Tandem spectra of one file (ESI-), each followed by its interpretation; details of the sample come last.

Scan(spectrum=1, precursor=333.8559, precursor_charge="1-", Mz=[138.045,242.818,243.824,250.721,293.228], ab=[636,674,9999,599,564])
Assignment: Reads as inorganic or metal-containing ion. A better scan would help confirm this. Elutes at 17.7 min. Energy setting: 21.5.

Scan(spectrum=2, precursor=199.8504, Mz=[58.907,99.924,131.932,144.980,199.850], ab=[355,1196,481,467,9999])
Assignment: Reads as inorganic or metal-containing ion. Elutes at 17.6 min. Energy setting: 21.5.

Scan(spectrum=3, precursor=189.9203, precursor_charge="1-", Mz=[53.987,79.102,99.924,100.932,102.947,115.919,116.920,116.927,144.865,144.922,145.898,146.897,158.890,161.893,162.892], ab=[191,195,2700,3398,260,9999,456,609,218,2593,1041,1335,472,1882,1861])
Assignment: Reads as inorganic or metal-containing ion. Elutes at 17.6 min. Energy setting: 21.5.

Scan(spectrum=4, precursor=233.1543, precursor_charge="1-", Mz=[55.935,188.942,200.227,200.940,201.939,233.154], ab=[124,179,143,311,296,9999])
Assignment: Reads as inorganic or metal-containing ion. A better scan would help confirm this. Elutes at 17.6 min. Energy setting: 21.5.

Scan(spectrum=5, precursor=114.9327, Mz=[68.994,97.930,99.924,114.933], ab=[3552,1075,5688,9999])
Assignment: Reads as inorganic or metal-containing ion. A better scan would help confirm this. Elutes at 17.6 min. Energy setting: 21.5.

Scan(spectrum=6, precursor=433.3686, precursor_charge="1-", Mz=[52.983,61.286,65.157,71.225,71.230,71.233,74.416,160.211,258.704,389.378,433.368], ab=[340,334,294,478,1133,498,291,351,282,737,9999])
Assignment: Ion formula C28H49O3-; adduct and structure open. A better scan would help confirm this. Elutes at 17.7 min. Energy setting: 21.5.

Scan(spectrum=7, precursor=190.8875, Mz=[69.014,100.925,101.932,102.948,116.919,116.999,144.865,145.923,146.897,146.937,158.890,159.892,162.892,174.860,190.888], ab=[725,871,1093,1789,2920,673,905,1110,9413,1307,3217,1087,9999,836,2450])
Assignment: Reads as inorganic or metal-containing ion. The spectrum may be mixed. Elutes at 17.6 min. Energy setting: 21.5.

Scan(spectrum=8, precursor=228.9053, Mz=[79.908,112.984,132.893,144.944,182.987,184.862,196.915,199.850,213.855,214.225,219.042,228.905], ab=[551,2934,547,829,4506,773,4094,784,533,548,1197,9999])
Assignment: Reads as inorganic or metal-containing ion. The spectrum may be mixed. Elutes at 17.6 min. Energy setting: 21.5.

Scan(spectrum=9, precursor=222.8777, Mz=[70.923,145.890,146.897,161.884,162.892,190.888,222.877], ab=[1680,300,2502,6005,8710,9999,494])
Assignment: Reads as inorganic or metal-containing ion. Elutes at 17.6 min. Energy setting: 21.5.

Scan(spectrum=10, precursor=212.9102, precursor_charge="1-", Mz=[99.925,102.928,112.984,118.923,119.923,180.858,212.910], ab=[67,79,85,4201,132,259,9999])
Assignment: Reads as inorganic or metal-containing ion. Elutes at 17.6 min. Energy setting: 21.5.

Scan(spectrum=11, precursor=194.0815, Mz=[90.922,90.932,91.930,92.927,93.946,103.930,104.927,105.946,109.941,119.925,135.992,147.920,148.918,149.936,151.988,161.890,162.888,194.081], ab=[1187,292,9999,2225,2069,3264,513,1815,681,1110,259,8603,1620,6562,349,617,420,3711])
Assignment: Reads as inorganic or metal-containing ion. The spectrum may be mixed. Elutes at 17.6 min. Energy setting: 21.5.

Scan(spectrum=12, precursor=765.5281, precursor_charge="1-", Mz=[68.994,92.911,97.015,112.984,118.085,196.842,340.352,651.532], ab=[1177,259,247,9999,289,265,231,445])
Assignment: Tentative composition C45H72F3O6-. Another ion of the same compound would help confirm this. Elutes at 17.7 min. Energy setting: 21.5.

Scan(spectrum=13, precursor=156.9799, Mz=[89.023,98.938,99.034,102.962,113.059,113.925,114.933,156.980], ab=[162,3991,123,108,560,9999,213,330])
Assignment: Reads as inorganic or metal-containing ion. Elutes at 17.6 min. Energy setting: 21.5.

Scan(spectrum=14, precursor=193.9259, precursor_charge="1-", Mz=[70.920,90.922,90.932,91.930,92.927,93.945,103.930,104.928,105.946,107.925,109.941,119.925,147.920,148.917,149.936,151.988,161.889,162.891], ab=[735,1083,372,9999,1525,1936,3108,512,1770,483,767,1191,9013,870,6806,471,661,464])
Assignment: Reads as inorganic or metal-containing ion. Elutes at 17.7 min. Energy setting: 21.5.

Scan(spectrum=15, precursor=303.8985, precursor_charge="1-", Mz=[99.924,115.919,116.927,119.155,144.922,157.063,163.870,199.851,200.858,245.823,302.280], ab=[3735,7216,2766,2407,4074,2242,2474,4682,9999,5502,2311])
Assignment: Reads as inorganic or metal-containing ion. Elutes at 17.6 min. Energy setting: 21.5.

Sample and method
Organism: Solanum lycopersicum
Instrument: Thermo Q Exactive Plus Orbitrap
Material: roots
Treatment: hypoxia (48 h waterlogging)
Strain: Moneymaker
Method: C30 reversed phase, negative mode
Extract: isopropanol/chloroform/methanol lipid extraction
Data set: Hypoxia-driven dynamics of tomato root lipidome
